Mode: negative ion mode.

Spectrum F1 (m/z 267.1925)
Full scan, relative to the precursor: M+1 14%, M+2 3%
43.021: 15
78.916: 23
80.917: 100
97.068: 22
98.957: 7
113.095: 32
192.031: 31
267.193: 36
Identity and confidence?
Best ion formula, uncertain: C16H27O3-. This scan alone may not settle the call. Some main peaks are unassigned, so the spectrum may be mixed. Elutes at 57 s. Energy setting: 30.

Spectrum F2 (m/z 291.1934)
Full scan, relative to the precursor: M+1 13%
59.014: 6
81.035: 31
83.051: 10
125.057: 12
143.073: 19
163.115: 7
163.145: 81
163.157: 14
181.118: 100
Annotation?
Best ion formula, uncertain: C18H27O3-. This scan alone may not settle the call. Some main peaks are unassigned, so the spectrum may be mixed. Elutes at 57 s. Energy setting: 30.

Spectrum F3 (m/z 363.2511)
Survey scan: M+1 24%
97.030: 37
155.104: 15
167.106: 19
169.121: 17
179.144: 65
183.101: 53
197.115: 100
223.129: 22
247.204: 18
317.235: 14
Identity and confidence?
Ion formula C22H35O4-; adduct and structure open. Elutes at 57 s. Energy setting: 30.
Annotated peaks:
97.030 C5H5O2-
167.106 C10H15O2-
179.144 C12H19O-
183.101 C10H15O3-
247.204 C17H27O-

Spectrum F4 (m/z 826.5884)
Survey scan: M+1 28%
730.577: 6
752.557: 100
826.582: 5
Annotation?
Likely the lipid PC O-36:4 (C44H82NO7P, [M+CH3COO]-). Elutes at 57 s. Energy setting: 30.
Annotated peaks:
752.557 C43H79NO7P- loss of C3H6O2

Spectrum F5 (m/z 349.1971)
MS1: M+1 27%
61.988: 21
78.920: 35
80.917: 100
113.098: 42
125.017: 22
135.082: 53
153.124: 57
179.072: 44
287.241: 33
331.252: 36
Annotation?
By mass alone: 113.098 C7H13O-. No formula scored well. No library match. Elutes at 58 s. Energy setting: 30.

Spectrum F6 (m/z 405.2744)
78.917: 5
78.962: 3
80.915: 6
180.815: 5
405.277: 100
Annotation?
Best ion formula, uncertain: C21H42O5P-. This scan alone may not settle the call. Elutes at 59 s. Energy setting: 30.

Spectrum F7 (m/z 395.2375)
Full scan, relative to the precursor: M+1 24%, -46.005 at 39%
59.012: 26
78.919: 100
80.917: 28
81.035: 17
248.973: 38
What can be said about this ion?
Best ion formula, uncertain: C20H36NaO6-. This ion alone may not settle the call. Some main peaks are unassigned, so the spectrum may be mixed. Elutes at 59 s. Energy setting: 30.

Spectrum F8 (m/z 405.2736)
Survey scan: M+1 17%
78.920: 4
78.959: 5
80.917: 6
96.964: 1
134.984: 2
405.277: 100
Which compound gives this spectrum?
Best ion formula, uncertain: C21H42O5P-. This scan alone may not settle the call. Elutes at 59 s. Energy setting: 30.

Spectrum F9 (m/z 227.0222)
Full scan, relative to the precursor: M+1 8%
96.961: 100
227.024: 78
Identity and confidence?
Likely formula C6H12O7S ([M-H]-, ion C6H11O7S-). Elutes at 60 s. Energy setting: 30.
Annotated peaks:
96.961 HO4S-
227.024 precursor

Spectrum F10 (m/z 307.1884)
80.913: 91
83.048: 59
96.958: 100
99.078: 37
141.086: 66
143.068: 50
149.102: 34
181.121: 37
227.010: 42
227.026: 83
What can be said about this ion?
Best ion formula, uncertain: C18H27O4-. This scan alone may not settle the call. Some main peaks are unassigned, so the spectrum may be mixed. Elutes at 60 s. Energy setting: 30.

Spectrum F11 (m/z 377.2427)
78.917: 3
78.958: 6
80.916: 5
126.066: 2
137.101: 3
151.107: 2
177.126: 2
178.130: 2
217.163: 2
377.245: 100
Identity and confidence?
Ion formula C19H38O5P-; adduct and structure open. This scan alone may not settle the call. Elutes at 60 s. Energy setting: 30.

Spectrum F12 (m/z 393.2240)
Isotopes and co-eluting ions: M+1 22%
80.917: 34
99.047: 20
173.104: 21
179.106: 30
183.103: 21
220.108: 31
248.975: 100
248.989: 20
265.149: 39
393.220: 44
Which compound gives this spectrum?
Best ion formula, uncertain: C22H33O6-. This ion alone may not settle the call. Some main peaks are unassigned, so the spectrum may be mixed. Elutes at 60 s. Energy setting: 30.

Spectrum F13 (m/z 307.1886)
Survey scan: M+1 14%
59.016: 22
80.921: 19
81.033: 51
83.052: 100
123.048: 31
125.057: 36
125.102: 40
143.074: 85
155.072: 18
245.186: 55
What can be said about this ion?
Best ion formula, uncertain: C18H27O4-. This scan alone may not settle the call. Some main peaks are unassigned, so the spectrum may be mixed. Elutes at 61 s. Energy setting: 30.

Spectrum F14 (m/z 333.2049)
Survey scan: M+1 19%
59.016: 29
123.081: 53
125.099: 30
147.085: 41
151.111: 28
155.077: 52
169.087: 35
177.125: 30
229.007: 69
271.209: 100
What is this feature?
Ion formula C20H29O4-; adduct and structure open. Some main peaks are unassigned, so the spectrum may be mixed. Elutes at 61 s. Energy setting: 30.

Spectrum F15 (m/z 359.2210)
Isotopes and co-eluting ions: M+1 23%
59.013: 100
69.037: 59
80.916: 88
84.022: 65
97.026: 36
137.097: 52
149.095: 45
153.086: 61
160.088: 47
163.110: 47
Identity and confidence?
Best ion formula, uncertain: C22H31O4-. Some main peaks are unassigned, so the spectrum may be mixed. Elutes at 61 s. Energy setting: 30.

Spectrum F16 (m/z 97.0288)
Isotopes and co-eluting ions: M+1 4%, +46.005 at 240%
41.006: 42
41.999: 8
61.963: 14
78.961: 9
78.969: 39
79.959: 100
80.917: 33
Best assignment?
Ion formula C5H5O2-; adduct and structure open. This ion alone may not settle the call. Some main peaks are unassigned, so the spectrum may be mixed. Elutes at 62 s. Energy setting: 30.

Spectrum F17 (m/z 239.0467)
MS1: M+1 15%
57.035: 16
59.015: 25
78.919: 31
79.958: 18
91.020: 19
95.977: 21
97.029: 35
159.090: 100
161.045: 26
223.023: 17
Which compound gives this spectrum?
Ion formula C10H11N2O3S-; adduct and structure open. Some main peaks are unassigned, so the spectrum may be mixed. Elutes at 62 s. Energy setting: 30.

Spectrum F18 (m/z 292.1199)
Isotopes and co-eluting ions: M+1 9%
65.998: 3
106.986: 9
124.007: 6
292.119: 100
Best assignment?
Likely formula C12H23NO5S ([M-H]-, ion C12H22NO5S-). This scan alone may not settle the call. Elutes at 62 s. Energy setting: 30.
Annotated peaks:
65.998 C3NO-
124.007 C2H6NO3S-
292.119 precursor

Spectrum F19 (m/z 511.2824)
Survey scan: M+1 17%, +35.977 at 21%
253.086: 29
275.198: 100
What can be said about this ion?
Best ion formula, uncertain: C27H41O9-. The selected precursor is its M+2 isotope peak. Elutes at 62 s. Energy setting: 30.

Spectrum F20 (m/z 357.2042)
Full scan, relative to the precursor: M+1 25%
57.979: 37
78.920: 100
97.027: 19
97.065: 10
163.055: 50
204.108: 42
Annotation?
Best ion formula, uncertain: C22H29O4-. This scan alone may not settle the call. Some main peaks are unassigned, so the spectrum may be mixed. Elutes at 62 s. Energy setting: 30.

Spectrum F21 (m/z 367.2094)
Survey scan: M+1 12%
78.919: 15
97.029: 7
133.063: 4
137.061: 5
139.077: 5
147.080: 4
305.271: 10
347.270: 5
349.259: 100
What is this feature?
Ion formula C20H31O6-; adduct and structure open. This scan alone may not settle the call. Some main peaks are unassigned, so the spectrum may be mixed. Elutes at 62 s. Energy setting: 30.

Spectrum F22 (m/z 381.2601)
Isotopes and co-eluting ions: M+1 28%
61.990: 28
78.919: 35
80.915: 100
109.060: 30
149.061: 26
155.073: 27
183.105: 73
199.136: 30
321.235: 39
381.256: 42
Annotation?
Ion formula C22H37O5-; adduct and structure open. This scan alone may not settle the call. Some main peaks are unassigned, so the spectrum may be mixed. Elutes at 62 s. Energy setting: 30.

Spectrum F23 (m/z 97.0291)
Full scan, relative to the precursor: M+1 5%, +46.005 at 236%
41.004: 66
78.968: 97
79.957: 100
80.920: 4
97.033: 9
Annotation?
Best ion formula, uncertain: C5H5O2-. Some main peaks are unassigned, so the spectrum may be mixed. Elutes at 63 s. Energy setting: 30.

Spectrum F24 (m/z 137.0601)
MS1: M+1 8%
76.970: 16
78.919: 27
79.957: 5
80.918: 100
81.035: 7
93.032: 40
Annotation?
Best ion formula, uncertain: C8H9O2-. This scan alone may not settle the call. Some main peaks are unassigned, so the spectrum may be mixed. Elutes at 63 s. Energy setting: 30.

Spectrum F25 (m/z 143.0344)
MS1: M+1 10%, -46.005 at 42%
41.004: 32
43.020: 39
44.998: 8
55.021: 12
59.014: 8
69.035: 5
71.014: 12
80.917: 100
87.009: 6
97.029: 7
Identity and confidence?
Ion formula C6H7O4-; adduct and structure open. Some main peaks are unassigned, so the spectrum may be mixed. Elutes at 63 s. Energy setting: 30.

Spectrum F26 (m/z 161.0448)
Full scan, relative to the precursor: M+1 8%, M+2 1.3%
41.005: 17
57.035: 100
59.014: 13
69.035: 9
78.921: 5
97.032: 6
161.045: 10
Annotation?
Likely formula C6H10O5 ([M-H]-, ion C6H9O5-). Elutes at 63 s. Energy setting: 30.
Annotated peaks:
57.035 C3H5O-
59.014 C2H3O2-
69.035 C4H5O- loss of C2H4O4
161.045 precursor
Candidates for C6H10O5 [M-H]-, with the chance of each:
0.07 5,6-dihydroxy-2-oxohexanoic acid, O=C(O)C(=O)CCC(O)CO
0.04 1,6-anhydro-b-glucose, OC1C2COC(O2)C(O)C1O
0.03 3-hydroxy-5-(hydroxymethyl)oxolane-3-carboxylic acid, O=C(O)C1(O)COC(CO)C1
0.86 not listed

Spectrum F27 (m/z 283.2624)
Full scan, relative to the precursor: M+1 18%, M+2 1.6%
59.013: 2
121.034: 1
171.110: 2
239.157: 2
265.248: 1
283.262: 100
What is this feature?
Ion formula C18H35O2-; adduct and structure open. Elutes at 63 s. Energy setting: 30.

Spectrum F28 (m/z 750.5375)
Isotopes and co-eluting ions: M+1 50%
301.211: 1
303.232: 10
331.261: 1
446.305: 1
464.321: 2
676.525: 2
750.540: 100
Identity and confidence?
Likely the lipid PE O-38:5 (C43H78NO7P, [M-H]-). Elutes at 63 s. Energy setting: 30.
Annotated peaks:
303.232 C20H31O2-
331.261 C22H35O2-
446.305 C23H45NO5P-
750.540 precursor

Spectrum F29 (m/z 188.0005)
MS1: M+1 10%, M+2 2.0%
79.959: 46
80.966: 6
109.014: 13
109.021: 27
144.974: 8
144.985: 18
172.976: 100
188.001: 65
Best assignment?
Reads as inorganic or metal-containing ion. This scan alone may not settle the call. Elutes at 64 s. Energy setting: 30.

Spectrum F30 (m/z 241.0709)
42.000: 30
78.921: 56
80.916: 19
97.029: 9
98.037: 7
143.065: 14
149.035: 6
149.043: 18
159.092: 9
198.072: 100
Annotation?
Ion formula C12H9N4O2-; adduct and structure open. This scan alone may not settle the call. Some main peaks are unassigned, so the spectrum may be mixed. Elutes at 64 s. Energy setting: 30.

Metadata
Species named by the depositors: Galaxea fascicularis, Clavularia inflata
Mass spectrometer: ABI Sciex 6600 TripleTOF
Sample metadata: method: HILIC, negative mode; time: 72 h; treatment: heat stress (33 °C); material: whole coral holobiont
Title: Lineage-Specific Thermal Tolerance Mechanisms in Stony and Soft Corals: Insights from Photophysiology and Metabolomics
